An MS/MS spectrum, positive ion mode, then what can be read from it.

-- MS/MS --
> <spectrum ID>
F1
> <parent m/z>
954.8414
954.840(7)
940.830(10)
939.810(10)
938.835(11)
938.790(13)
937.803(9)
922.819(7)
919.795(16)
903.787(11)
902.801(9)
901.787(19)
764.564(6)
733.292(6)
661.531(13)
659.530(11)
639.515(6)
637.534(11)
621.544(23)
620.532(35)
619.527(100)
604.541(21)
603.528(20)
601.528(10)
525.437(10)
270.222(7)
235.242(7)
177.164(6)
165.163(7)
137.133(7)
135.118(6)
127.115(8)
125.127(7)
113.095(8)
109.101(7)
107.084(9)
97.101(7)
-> Best ion formula, uncertain: C61H112NO6+. Observed at 8.5 min.
Assigned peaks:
  m/z 97.101 C7H13+
  m/z 107.084 C8H11+
  m/z 109.101 C8H13+
  m/z 113.095 C7H13O+
  m/z 137.133 C10H17+
  m/z 165.163 C12H21+
  m/z 177.164 C13H21+
  m/z 235.242 C17H31+
  m/z 270.222 C19H28N+
  m/z 603.528 C39H71O4+
  m/z 619.527 C39H71O5+
  m/z 621.544 C39H73O5+
  m/z 637.534 C39H73O6+
  m/z 661.531 C41H73O6+
  m/z 922.819 C60H108NO5+
  m/z 940.830 C60H110NO6+
  m/z 954.840 precursor

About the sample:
Sample origin: Homo sapiens
Acquired on: maXis
Study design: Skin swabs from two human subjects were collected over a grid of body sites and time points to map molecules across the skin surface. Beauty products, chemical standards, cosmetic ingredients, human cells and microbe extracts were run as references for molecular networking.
Sample metadata: material: skin swab
Dataset: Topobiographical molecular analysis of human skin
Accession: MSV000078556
